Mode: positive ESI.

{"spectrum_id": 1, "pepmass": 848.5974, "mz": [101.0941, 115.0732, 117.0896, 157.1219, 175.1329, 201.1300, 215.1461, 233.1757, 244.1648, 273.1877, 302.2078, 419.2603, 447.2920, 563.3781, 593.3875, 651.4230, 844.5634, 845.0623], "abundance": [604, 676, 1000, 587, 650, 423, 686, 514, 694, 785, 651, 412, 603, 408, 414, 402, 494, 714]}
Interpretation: Small ions: 157.1219 C9H17O2+. RT 502 s.

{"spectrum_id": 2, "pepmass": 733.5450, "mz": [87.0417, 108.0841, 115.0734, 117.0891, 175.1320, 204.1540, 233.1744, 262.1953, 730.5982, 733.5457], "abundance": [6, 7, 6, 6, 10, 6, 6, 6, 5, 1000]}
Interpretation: Composition C38H78NaO11+; not identified further. This ion alone may not settle the call. RT 495 s.

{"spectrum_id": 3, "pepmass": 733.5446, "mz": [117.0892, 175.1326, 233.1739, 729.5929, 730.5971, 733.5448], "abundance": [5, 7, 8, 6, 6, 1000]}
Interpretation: Composition C38H78NaO11+; not identified further. This ion alone may not settle the call. RT 494 s.

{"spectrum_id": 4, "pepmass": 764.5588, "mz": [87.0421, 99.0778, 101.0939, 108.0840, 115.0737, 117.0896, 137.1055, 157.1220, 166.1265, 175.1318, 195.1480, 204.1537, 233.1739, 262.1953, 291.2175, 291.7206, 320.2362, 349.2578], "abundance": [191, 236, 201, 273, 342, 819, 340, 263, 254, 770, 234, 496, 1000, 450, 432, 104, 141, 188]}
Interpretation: Ion formula probably C44H79NO7P+. A better scan would help confirm this. RT 498 s.

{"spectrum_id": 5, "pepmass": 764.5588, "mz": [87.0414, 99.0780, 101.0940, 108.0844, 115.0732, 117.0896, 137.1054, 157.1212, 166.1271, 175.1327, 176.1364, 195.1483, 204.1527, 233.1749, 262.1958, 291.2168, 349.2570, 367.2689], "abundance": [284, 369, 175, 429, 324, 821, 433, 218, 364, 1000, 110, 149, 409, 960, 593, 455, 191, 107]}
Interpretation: Ion formula probably C44H79NO7P+. A better scan would help confirm this. RT 499 s.

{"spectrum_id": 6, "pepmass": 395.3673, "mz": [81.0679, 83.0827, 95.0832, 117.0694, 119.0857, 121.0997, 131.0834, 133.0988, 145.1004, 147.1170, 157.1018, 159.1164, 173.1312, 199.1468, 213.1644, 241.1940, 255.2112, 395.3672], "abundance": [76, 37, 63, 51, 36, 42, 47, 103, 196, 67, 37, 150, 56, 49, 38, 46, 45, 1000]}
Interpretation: Ion formula probably C29H47+. Class: Steroids and steroid derivatives. RT 495 s.
Structure candidates, most likely first: Ikshusterol, CCC(CCC(C)C1CCC2C3C(O)C=C4CC(O)CCC4(C)C3CCC12C)C(C)C as [M+H-2H2O]+, p=0.19 | Stigmast-4-ene-3,6-diol, CCC(CCC(C)C1CCC2C3CC(O)C4=CC(O)CCC4(C)C3CCC12C)C(C)C as [M+H-2H2O]+, p=0.04 | CCC(CCC(C)C1CCC2C3C=CC4=CC=CCC4(C)C3CCC12C)C(C)C as [M+H]+, p=0.04 | other, p=0.73
Fragment ions: 395.3672: precursor | 255.2112: C19H27+ loss of C10H20 | 241.1940: C18H25+ loss of C11H22 | 199.1468: C15H19+ loss of C14H28 | 173.1312: C13H17+ | 159.1164: C12H15+ | 157.1018: C12H13+ | 147.1170: C11H15+ | 145.1004: C11H13+ | 119.0857: C9H11+ | 117.0694: C9H9+

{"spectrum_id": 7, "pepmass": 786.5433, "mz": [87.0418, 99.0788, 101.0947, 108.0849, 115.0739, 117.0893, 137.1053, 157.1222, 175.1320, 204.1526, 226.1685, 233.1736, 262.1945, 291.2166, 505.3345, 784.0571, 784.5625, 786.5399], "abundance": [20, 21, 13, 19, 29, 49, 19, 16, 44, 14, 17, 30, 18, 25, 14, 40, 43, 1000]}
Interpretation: Ion formula probably C46H77NO7P+. A better scan would help confirm this. RT 498 s.

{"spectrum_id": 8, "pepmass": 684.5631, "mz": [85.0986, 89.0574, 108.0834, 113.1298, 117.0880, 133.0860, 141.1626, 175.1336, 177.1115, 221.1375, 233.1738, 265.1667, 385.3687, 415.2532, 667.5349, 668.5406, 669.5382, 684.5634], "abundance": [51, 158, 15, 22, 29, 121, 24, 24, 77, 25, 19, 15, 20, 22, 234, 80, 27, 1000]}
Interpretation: C36H78NO10+; most likely C36H74O10 as [M+NH4]+. No structure assigned. Class: Organooxygen compounds. A better scan would help confirm this. RT 495 s.
Structure candidates for C36H74O10 [M+NH4]+, most likely first: CCCCCCCCCCCCCCCCCCOCCOCCOCCOCCOCCOCCOCCOCCOCCO, p=0.34 | other, p=0.66
Fragment ions: 684.5634: precursor | 667.5349: C36H75O10+ loss of NH3 | 415.2532: C18H39O10+ | 233.1738: C12H25O4+ | 141.1626: C10H21+
